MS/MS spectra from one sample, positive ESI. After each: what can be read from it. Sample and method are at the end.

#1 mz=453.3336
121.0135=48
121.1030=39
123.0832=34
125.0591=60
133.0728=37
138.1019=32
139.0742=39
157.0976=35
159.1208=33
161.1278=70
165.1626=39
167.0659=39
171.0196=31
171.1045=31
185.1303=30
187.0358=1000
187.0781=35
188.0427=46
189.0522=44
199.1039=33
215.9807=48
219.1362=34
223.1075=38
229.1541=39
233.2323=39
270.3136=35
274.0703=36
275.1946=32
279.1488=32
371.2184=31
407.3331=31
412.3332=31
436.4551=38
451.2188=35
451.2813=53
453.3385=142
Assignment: Ion C28H46NaO3+, likely [M+Na]+ of C28H46O3; structure open. Likely class: Steroids and steroid derivatives. Another ion of the same compound would help confirm this. Confidence 0.80. Elutes at 8.3 min.
Fragment ions: 125.0591 C7H9O2+ | 187.0358 C9H8NaO3+ | 189.0522 C9H10NaO3+ | 453.3385 C28H46NaO3+ precursor

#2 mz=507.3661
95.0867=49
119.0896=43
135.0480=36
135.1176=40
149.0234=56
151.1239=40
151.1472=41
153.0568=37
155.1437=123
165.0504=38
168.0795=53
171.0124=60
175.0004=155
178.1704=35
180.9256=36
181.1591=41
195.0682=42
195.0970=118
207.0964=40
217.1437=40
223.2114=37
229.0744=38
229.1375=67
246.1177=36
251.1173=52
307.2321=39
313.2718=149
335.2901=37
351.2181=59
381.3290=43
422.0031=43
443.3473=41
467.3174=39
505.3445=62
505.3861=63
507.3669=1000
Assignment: Low-mass fragments fit 155.1437 C10H19O+, 151.1472 C11H19+. Formula: undetermined. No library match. Elutes at 8.3 min.

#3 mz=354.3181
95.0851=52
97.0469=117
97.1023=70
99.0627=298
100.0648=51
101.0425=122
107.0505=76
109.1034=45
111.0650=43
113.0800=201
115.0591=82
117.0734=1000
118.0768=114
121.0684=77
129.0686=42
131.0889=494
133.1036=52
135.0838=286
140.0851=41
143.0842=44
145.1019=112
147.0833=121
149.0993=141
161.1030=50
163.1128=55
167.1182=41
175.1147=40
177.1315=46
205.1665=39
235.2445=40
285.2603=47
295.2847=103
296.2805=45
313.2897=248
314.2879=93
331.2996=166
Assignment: Low-mass fragments fit 95.0851 C7H11+. Tentative formulas, best first: C22H44NS+ (33% of fragment height). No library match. Elutes at 8.0 min.

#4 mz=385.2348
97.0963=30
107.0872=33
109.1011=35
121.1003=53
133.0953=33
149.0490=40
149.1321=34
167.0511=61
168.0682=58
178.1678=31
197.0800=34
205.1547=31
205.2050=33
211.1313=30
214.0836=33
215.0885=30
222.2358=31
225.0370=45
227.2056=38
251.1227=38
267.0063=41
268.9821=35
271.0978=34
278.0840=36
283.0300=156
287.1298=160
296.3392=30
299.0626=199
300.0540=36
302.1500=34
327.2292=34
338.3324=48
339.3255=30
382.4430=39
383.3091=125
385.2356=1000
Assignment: Best ion formula, uncertain: C22H34NaO4+. Elutes at 8.0 min.

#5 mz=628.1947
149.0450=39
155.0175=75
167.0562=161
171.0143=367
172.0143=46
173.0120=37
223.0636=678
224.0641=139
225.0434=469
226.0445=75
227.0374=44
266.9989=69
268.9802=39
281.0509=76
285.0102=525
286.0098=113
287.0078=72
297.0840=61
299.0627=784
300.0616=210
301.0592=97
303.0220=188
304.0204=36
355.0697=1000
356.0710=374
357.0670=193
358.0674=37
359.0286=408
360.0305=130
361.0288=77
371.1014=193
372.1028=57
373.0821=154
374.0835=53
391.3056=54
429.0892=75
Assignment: Reads as siloxane background ion. Confidence 0.95. Elutes at 8.2 min.

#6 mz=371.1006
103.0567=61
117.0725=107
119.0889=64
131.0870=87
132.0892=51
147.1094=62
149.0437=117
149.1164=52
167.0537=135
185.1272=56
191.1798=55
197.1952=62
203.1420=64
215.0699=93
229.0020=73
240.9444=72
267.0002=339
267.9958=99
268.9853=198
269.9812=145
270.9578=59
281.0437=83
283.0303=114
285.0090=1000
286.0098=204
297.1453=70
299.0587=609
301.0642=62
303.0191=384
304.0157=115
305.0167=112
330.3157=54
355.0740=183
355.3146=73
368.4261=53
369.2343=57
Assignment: Reads as siloxane background ion. Confidence 0.95. Elutes at 8.3 min.

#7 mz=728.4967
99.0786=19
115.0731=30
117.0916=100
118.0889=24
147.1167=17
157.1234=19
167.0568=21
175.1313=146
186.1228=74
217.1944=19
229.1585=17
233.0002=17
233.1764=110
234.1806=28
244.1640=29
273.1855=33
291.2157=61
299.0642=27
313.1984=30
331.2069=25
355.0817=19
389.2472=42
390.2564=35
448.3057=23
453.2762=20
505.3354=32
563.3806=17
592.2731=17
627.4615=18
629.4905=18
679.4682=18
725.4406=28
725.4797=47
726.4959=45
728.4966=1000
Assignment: Low-mass fragments fit 147.1167 C11H15+, 117.0916 C6H13O2+. Formula: undetermined. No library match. Elutes at 8.3 min.

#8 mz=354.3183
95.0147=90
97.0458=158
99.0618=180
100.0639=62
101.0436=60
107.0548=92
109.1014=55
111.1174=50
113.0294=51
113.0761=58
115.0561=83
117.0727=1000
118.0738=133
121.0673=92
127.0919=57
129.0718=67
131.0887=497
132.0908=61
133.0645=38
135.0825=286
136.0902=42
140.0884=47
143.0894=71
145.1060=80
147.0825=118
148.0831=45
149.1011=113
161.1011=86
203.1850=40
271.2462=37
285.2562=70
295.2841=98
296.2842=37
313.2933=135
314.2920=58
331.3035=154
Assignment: Low-mass fragments fit 111.1174 C8H15+, 109.1014 C8H13+. Formula: undetermined. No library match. Elutes at 8.0 min.

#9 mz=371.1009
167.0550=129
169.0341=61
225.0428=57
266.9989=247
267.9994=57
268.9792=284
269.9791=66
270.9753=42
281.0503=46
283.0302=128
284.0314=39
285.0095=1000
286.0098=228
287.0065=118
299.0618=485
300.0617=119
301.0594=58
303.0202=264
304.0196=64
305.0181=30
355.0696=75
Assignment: Reads as siloxane background ion. Confidence 0.95. Elutes at 7.7 min.

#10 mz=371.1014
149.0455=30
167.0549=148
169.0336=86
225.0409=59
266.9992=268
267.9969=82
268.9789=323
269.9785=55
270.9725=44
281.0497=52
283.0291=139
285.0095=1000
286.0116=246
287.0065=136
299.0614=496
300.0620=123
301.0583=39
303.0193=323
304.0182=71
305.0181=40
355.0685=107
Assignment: Reads as siloxane background ion. Confidence 0.95. Elutes at 8.4 min.

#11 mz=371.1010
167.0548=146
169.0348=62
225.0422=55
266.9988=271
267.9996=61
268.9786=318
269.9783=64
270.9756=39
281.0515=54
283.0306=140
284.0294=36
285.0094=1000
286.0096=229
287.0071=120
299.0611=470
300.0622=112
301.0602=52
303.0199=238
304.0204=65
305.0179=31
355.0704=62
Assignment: Reads as siloxane background ion. Confidence 0.95. Elutes at 7.7 min.

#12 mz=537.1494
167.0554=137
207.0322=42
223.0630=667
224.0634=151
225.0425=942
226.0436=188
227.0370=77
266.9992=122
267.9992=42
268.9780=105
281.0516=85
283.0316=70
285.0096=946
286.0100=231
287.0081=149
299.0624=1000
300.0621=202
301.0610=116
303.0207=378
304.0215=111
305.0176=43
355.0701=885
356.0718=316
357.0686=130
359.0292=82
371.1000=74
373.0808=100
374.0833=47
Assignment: Reads as siloxane background ion. Confidence 0.95. Elutes at 7.7 min.

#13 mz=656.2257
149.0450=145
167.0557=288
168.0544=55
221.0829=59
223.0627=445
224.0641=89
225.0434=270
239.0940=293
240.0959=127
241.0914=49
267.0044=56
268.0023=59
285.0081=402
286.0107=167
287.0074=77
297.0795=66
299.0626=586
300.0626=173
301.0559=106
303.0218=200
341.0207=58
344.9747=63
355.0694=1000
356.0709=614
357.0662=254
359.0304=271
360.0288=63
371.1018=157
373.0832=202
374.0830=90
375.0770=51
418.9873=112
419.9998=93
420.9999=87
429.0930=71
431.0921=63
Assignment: Reads as siloxane background ion. Confidence 0.95. Elutes at 8.2 min.

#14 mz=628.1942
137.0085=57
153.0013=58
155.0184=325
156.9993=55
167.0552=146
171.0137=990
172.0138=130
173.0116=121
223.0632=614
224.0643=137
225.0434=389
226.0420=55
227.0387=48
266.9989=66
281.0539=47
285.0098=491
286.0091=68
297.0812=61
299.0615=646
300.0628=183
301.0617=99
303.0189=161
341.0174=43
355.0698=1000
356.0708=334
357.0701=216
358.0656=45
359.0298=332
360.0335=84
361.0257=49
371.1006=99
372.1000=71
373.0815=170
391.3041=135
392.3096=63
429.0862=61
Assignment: Reads as siloxane background ion. Confidence 0.95. Elutes at 8.1 min.

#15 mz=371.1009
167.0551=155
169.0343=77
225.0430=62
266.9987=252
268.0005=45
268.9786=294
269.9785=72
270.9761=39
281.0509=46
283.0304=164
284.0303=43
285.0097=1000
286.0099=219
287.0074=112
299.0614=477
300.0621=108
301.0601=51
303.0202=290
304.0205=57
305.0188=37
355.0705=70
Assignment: Reads as siloxane background ion. Confidence 0.95. Elutes at 8.2 min.

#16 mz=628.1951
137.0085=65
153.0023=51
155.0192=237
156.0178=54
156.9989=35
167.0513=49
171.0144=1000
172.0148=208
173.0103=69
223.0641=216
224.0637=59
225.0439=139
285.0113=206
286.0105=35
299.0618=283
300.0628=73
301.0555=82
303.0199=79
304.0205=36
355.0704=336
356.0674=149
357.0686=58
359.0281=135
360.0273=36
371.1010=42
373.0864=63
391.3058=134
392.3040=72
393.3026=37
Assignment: Reads as siloxane background ion. Confidence 0.95. Elutes at 8.1 min.

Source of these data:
MS platform: maXis
Method: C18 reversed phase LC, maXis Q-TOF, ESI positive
Run type: blank
Title: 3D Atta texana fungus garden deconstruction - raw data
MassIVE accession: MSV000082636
